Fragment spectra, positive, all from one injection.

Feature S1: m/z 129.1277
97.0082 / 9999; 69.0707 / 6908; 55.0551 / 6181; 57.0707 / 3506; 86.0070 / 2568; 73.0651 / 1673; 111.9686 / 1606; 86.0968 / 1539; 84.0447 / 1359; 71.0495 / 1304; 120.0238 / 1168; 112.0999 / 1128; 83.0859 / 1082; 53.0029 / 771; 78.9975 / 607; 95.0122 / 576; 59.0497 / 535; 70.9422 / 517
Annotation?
Neutral losses: C2H6O to 83.0859, C4H8 to 73.0651. Low-mass fragments fit 86.0968 C5H12N+, 83.0859 C6H11+, 73.0651 C4H9O+, 71.0495 C4H7O+, 59.0497 C3H7O+. Observed at 12.1 min.

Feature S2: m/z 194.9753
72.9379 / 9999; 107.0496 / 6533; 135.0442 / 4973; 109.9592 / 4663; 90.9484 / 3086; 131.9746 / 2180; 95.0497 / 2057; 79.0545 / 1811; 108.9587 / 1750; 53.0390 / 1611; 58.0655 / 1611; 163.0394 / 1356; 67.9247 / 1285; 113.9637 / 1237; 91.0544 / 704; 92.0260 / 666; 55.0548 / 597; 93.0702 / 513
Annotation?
Not annotated. Observed at 12.1 min.

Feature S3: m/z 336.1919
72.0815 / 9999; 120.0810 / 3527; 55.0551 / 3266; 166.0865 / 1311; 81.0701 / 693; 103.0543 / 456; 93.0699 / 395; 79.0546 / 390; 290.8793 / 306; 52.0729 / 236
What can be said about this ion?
Likely formula C17H25N3O4 ([M+H]+, ion C17H26N3O4+). (p = 0.95). Observed at 12.1 min.
Ranked candidates for C17H25N3O4 [M+H]+: Ala-Val-Phe, CC(N)C(=O)NC(C(=O)NC(Cc1ccccc1)C(=O)O)C(C)C (24%); Val-Ala-Phe, CC(NC(=O)C(N)C(C)C)C(=O)NC(Cc1ccccc1)C(=O)O (22%); other (54%)
Peaks: 166.0865: C9H12NO2+; 120.0810: C8H10N+; 103.0543: C8H7+; 81.0701: C6H9+; 72.0815: C4H10N+; 55.0551: C4H7+

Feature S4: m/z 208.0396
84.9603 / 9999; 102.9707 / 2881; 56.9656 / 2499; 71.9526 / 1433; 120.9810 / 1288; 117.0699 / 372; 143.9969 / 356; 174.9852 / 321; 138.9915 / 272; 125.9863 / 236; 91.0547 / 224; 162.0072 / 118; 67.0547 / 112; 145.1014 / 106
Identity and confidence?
Likely inorganic or metal-containing ion. (p = 0.80). Observed at 12.1 min.

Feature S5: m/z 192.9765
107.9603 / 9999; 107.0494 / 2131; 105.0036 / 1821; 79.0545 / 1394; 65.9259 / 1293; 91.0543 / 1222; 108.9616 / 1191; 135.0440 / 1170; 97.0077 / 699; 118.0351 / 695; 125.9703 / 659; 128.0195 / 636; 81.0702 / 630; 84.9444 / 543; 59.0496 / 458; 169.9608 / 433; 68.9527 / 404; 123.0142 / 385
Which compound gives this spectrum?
Not annotated. Observed at 12.2 min.

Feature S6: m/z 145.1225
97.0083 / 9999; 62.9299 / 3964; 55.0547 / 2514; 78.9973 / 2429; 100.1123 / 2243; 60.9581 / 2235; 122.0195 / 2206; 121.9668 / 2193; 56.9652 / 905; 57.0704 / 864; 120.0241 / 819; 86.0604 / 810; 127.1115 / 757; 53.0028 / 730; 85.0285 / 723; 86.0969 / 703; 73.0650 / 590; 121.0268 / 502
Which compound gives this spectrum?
Likely formula C8H16O2 ([M+H]+, ion C8H17O2+). Some main peaks are unassigned, so the spectrum may be mixed. Observed at 12.2 min.

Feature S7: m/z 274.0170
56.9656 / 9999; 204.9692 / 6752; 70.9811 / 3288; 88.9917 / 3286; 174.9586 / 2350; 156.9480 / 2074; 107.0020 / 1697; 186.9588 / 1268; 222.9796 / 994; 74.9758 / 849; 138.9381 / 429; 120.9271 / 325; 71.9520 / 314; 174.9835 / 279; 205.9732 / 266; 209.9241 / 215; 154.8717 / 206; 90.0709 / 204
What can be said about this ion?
Likely inorganic or metal-containing ion. (p = 0.80). Observed at 12.2 min.

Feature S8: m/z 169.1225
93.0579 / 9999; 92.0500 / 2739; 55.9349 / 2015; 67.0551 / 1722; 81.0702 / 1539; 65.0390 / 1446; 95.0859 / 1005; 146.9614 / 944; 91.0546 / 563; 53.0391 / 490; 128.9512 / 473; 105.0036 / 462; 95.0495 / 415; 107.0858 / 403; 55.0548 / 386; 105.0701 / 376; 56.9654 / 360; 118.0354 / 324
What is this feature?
Likely formula C10H16O2 ([M+H]+, ion C10H17O2+). Some main peaks are unassigned, so the spectrum may be mixed. Observed at 12.2 min.

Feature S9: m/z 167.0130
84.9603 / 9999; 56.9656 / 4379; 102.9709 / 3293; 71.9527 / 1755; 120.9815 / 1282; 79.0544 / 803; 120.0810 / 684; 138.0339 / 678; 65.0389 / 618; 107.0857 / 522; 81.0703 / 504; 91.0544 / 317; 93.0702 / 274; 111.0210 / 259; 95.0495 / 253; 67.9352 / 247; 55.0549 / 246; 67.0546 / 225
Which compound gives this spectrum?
Likely calcium adduct ion: CaC5H7N2O2+. (p = 0.75). Observed at 12.3 min.

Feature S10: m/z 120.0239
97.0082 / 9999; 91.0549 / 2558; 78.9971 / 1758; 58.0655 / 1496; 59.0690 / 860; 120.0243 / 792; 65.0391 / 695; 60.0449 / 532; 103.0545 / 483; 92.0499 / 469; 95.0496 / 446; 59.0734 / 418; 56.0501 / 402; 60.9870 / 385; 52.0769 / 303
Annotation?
Low-mass fragments fit 60.0449 C2H6NO+. Observed at 12.3 min.

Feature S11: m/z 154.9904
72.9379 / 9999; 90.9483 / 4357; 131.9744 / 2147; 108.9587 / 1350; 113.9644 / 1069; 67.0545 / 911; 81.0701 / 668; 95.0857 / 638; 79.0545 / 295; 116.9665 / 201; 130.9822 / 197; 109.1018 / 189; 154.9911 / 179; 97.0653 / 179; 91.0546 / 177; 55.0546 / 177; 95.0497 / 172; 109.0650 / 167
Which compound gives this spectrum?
Likely iron adduct ion: FeC4H7N2O+. (p = 0.97). Observed at 12.3 min.

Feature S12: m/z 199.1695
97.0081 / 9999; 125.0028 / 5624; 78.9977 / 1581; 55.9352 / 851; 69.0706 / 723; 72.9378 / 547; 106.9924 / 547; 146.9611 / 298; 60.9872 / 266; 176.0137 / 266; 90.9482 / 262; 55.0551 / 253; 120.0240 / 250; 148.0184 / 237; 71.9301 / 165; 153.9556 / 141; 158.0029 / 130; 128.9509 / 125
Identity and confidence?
Ion formula probably C12H23O2+. This ion alone may not settle the call. Some main peaks are unassigned, so the spectrum may be mixed. Observed at 12.4 min.

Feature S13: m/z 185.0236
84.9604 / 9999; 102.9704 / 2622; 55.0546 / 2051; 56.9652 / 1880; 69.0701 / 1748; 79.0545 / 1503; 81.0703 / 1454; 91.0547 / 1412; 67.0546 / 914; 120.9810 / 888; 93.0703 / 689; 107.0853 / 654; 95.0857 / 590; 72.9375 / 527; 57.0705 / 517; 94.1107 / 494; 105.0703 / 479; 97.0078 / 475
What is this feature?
Unknown. Observed at 12.4 min.

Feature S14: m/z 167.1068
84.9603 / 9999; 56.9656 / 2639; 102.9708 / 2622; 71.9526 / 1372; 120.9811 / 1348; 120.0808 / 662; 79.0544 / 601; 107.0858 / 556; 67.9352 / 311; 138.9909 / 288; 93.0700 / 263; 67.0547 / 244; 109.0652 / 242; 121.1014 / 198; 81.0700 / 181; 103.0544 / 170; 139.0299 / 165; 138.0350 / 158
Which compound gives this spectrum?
Ion formula probably C10H15O2+. The call may need more than this one scan. Some main peaks are unassigned, so the spectrum may be mixed. Observed at 12.4 min.

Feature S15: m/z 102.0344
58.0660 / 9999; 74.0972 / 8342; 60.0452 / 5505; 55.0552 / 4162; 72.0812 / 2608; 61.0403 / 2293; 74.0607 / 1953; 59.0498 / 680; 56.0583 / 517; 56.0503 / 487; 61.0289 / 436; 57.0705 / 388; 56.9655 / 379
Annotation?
Unknown. Observed at 12.4 min.

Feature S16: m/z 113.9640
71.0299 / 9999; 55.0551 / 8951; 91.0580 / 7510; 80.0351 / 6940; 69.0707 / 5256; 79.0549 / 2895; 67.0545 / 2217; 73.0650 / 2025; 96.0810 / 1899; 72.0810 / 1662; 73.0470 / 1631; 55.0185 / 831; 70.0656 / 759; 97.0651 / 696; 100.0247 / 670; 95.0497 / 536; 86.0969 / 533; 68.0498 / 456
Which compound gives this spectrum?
Not annotated. Observed at 12.4 min.

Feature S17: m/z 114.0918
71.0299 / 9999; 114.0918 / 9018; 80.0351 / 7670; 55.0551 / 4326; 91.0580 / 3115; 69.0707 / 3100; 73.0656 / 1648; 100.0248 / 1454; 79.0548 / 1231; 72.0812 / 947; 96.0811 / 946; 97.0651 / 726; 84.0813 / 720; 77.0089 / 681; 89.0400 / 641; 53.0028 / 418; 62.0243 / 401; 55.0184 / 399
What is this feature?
Ion formula C6H12NO+; adduct and structure open. Some main peaks are unassigned, so the spectrum may be mixed. Observed at 12.4 min.

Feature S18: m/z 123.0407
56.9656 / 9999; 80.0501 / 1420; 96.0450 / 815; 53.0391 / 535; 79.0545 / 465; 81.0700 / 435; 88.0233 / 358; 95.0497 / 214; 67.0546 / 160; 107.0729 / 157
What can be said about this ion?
Low-mass fragments fit 53.0391 C4H5+. Observed at 12.4 min.

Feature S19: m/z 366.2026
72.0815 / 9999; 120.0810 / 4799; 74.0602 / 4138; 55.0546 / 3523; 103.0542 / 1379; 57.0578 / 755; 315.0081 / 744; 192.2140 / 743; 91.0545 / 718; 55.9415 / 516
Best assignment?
Tentatively Val-Phe-Thr, CC(C)C(N)C(=O)NC(Cc1ccccc1)C(=O)NC(C(=O)O)C(C)O or a related isomer (C18H27N3O5, [M+H]+). (p = 0.51). Observed at 12.4 min.
Ranked candidates for C18H27N3O5 [M+H]+: Val-Phe-Thr, CC(C)C(N)C(=O)NC(Cc1ccccc1)C(=O)NC(C(=O)O)C(C)O (27%); Val-Thr-Phe, CC(C)C(N)C(=O)NC(C(=O)NC(Cc1ccccc1)C(=O)O)C(C)O (20%); CC(C)C(N)C(=O)NC(CCO)C(=O)NC(Cc1ccccc1)C(=O)O (in silico) (4%); other (49%)
Peaks: 120.0810: C8H10N+; 103.0542: C8H7+; 91.0545: C7H7+; 74.0602: C3H8NO+; 72.0815: C4H10N+; 55.0546: C4H7+

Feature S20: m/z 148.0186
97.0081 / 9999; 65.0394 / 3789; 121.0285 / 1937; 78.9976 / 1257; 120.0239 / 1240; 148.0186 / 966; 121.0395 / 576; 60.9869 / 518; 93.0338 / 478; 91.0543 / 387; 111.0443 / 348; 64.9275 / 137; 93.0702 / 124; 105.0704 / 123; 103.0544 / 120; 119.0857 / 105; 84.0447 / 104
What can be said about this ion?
Ion formula probably C11H2N+. Possibly formed in the source. Observed at 12.4 min.

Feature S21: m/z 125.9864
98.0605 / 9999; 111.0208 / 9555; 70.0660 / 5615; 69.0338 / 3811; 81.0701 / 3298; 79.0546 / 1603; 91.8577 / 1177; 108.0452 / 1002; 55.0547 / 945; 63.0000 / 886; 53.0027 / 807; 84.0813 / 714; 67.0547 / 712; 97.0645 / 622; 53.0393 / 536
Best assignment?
Unknown. Observed at 12.5 min.

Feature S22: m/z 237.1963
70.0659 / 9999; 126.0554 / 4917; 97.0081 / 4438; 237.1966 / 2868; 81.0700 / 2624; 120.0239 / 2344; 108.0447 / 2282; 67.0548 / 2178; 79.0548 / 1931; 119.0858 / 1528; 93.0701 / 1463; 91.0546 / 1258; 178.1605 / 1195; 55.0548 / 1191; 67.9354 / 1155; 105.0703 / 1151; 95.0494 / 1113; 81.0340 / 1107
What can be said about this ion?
Ion formula probably C14H25N2O+. (p = 0.54). Observed at 12.5 min.
Peaks: 237.1966: C14H25N2O+ (precursor); 119.0858: C9H11+; 108.0447: C6H6NO+; 105.0703: C8H9+; 95.0494: C6H7O+; 93.0701: C7H9+; 91.0546: C7H7+; 81.0700: C6H9+; 81.0340: C5H5O+; 79.0548: C6H7+; 70.0659: C4H8N+; 67.0548: C5H7+; 55.0548: C4H7+

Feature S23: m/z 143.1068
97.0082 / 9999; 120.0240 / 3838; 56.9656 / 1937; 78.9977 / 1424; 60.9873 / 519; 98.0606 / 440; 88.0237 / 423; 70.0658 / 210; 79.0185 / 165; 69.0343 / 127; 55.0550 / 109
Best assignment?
Ion formula probably C8H15O2+. The call may need more than this one scan. Some main peaks are unassigned, so the spectrum may be mixed. Observed at 12.5 min.

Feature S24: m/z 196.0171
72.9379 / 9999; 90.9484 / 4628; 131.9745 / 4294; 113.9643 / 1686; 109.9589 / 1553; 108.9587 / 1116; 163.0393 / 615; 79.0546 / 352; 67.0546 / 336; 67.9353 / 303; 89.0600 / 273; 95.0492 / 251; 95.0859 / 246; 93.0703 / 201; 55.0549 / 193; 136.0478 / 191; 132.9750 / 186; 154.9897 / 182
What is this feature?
Likely inorganic or metal-containing ion. (p = 0.80). Observed at 12.6 min.

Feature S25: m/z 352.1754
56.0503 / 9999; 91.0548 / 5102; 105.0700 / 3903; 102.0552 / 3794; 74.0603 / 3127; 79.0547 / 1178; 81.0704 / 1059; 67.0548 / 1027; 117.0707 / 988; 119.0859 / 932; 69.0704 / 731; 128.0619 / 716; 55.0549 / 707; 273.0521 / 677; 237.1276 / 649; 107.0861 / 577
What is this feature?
Low-mass fragments fit 119.0859 C9H11+, 107.0861 C8H11+, 105.0700 C8H9+, 102.0552 C4H8NO2+, 91.0548 C7H7+, 81.0704 C6H9+, 79.0547 C6H7+, 74.0603 C3H8NO+, 69.0704 C5H9+, 67.0548 C5H7+. Observed at 12.6 min.

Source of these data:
Acquired on: Thermo-Fisher Q-Orbitrap MS/MS
Preparation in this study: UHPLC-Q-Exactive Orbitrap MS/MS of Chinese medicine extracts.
Study design: Non-targeted UHPLC-Q-Exactive screening of pyrrolizidine alkaloids in Chinese medicinal plants. Runs are plant extracts.
Project: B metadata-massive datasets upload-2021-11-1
